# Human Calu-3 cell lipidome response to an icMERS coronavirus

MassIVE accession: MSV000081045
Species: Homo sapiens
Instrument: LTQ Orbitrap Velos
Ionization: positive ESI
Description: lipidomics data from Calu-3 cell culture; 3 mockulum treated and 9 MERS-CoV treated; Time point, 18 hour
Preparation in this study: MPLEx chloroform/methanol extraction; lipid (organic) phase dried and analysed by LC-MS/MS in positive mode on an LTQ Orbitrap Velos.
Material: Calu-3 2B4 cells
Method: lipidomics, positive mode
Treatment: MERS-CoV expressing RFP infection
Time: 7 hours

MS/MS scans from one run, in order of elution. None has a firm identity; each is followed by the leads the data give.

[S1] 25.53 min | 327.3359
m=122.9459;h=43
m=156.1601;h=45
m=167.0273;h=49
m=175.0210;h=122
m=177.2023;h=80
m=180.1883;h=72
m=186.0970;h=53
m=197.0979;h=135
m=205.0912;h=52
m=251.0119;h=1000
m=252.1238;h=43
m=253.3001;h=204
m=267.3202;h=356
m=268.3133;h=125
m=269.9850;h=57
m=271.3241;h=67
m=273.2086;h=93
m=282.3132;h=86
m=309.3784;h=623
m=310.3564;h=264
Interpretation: Ion formula C20H43N2O+; adduct and structure open. A better scan would help confirm this.

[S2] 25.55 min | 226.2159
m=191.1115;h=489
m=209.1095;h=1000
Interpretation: Ion formula C14H28NO+; adduct and structure open. A better scan would help confirm this. Much of the strong signal is not assigned to this ion.

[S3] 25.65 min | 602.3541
m=166.0223;h=217 "C4H5N3NaO3+"
m=219.1742;h=143 "C15H23O+ (*Cc1cc(C(C)(C)C)c(O)c(C(C)(C)C)c1)"
m=241.1564;h=22 "C15H22NaO+"
m=320.2258;h=14
m=384.1890;h=194 "C19H27N3NaO4+"
m=602.3557;h=1000 "C34H49N3NaO5+ precursor"
Interpretation: [M+Na]+ of C34H49N3O5, probably Cn1c(=O)n(Cc2cc(C(C)(C)C)c(O)c(C(C)(C)C)c2)c(=O)n(Cc2cc(C(C)(C)C)c(O)c(C(C)(C)C)c2)c1=O. Class: Benzene and substituted derivatives. Confidence 0.77.
Possible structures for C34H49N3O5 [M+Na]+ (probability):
  Cn1c(=O)n(Cc2cc(C(C)(C)C)c(O)c(C(C)(C)C)c2)c(=O)n(Cc2cc(C(C)(C)C)c(O)c(C(C)(C)C)c2)c1=O, p=0.77
  something else, p=0.23

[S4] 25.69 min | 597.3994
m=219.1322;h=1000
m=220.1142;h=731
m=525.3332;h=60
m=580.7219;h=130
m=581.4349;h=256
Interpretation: Ion formula C34H53N4O5+; adduct and structure open. Another ion of the same compound would help confirm this.

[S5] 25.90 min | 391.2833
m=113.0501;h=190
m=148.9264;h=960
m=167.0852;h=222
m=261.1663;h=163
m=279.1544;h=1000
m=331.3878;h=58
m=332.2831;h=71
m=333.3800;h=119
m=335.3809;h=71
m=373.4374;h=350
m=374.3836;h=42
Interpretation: Best ion formula, uncertain: C24H39O4+. Much of the strong signal is not assigned to this ion.

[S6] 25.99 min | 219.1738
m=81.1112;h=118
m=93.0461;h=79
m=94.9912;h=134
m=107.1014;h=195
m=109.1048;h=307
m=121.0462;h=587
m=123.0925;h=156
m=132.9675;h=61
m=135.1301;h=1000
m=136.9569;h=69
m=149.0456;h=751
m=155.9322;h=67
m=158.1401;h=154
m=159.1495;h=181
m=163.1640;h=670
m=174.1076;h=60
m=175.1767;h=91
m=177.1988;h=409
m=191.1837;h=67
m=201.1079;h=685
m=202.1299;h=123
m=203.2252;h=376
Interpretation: No confident formula. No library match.

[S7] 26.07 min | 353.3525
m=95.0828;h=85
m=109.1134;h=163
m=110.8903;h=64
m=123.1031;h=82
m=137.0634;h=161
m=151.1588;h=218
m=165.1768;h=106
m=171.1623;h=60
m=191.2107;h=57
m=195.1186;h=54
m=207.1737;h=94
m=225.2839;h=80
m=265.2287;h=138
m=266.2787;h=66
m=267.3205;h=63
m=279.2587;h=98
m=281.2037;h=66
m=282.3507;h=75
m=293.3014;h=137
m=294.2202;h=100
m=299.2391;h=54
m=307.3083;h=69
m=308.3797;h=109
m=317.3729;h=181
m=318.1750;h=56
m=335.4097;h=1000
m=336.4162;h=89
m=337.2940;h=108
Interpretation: Best ion formula, uncertain: C22H45N2O+. A better scan would help confirm this.

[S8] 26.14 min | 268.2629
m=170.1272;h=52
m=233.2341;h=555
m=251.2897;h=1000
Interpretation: Ion formula C17H34NO+; adduct and structure open. A better scan would help confirm this. Much of the strong signal is not assigned to this ion.

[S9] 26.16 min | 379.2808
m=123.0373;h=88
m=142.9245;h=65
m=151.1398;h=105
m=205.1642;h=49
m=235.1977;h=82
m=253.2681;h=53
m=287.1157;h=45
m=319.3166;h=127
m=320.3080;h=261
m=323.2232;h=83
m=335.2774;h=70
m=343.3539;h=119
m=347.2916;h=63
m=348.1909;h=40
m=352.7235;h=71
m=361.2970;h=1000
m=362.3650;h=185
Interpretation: Ion formula C21H40NaO4+; adduct and structure open. Another ion of the same compound would help confirm this.

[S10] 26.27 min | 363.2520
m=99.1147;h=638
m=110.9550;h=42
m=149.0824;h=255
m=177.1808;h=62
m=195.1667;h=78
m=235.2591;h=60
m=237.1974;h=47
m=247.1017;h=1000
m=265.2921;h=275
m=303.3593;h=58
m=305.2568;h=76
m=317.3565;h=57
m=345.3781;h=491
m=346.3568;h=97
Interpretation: Ion formula C22H35O4+; adduct and structure open. A better scan would help confirm this. Much of the strong signal is not assigned to this ion.

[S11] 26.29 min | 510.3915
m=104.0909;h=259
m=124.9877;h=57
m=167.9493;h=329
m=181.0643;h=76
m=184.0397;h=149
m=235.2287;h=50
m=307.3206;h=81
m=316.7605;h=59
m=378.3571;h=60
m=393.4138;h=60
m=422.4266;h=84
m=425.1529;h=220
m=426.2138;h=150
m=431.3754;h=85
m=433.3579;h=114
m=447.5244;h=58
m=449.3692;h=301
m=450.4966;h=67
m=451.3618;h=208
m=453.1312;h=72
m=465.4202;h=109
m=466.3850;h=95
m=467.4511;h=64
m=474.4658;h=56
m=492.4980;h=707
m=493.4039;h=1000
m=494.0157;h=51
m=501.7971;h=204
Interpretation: Ion formula C26H57NO6P+; adduct and structure open. A better scan would help confirm this.

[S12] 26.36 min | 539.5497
m=104.1065;h=144 "C5H14NO+"
m=128.9534;h=217
m=184.0730;h=265
m=185.0769;h=89
m=234.9174;h=177
m=270.2787;h=1000 "C17H36NO+"
Interpretation: Best ion formula, uncertain: C34H71N2O2+. Confidence 0.73.

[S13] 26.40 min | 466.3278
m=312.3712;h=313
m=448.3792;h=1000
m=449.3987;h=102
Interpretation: Ion formula C23H49NO6P+; adduct and structure open. A better scan would help confirm this. Much of the strong signal is not assigned to this ion.

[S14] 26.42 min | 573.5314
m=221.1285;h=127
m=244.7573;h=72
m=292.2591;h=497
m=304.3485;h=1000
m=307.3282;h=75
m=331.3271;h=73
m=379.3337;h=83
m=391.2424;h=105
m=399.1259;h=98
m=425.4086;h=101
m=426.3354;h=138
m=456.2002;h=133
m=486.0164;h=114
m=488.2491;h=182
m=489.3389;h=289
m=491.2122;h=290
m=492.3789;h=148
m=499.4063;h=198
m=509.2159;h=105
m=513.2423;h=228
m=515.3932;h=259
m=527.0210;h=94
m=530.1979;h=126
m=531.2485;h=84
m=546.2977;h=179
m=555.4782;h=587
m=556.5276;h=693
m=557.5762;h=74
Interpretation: Ion formula C35H70N2NaO2+; adduct and structure open. Another ion of the same compound would help confirm this. Much of the strong signal is not assigned to this ion.

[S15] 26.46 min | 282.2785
m=95.0852;h=81 "C7H11+ (C11H25NO lost)"
m=97.1009;h=125 "C7H13+ (C11H23NO lost)"
m=100.0754;h=59 "C5H10NO+ (C13H26 lost)"
m=109.1009;h=71 "C8H13+ (C10H23NO lost)"
m=111.0802;h=50 "C7H11O+ (C11H25N lost)"
m=111.1167;h=98 "C8H15+ (C10H21NO lost)"
m=114.0911;h=97 "C6H12NO+ (C12H24 lost)"
m=121.1011;h=67 "C9H13+ (C9H23NO lost)"
m=123.1167;h=50 "C9H15+ (C9H21NO lost)"
m=125.0960;h=44 "C8H13O+ (C10H23N lost)"
m=125.1324;h=33 "C9H17+ (C9H19NO lost)"
m=128.1069;h=82 "C7H14NO+ (C11H22 lost)"
m=135.1168;h=113 "C10H15+ (C8H21NO lost)"
m=139.1117;h=44 "C9H15O+ (C9H21N lost)"
m=142.1226;h=62 "C8H16NO+ (C10H20 lost)"
m=149.1324;h=101 "C11H17+ (C7H19NO lost)"
m=153.1273;h=34 "C10H17O+ (C8H19N lost)"
m=156.1382;h=47 "C9H18NO+ (C9H18 lost)"
m=163.1480;h=71
m=170.1539;h=39 "C10H20NO+ (C8H16 lost)"
m=177.1637;h=45
m=184.1694;h=36 "C11H22NO+ (C7H14 lost)"
m=191.1794;h=37
m=198.1851;h=34 "C12H24NO+ (C6H12 lost)"
m=212.2005;h=35 "C13H26NO+ (C5H10 lost)"
m=247.2420;h=345 "C18H31+ (H2O + NH3 lost)"
m=265.2523;h=309 "C18H33O+ (NH3 lost)"
m=282.2791;h=1000 "C18H36NO+ precursor"
Interpretation: Tentatively the lipid FA 18:1 amide (C18H35NO, [M+H]+). Confidence 0.61.
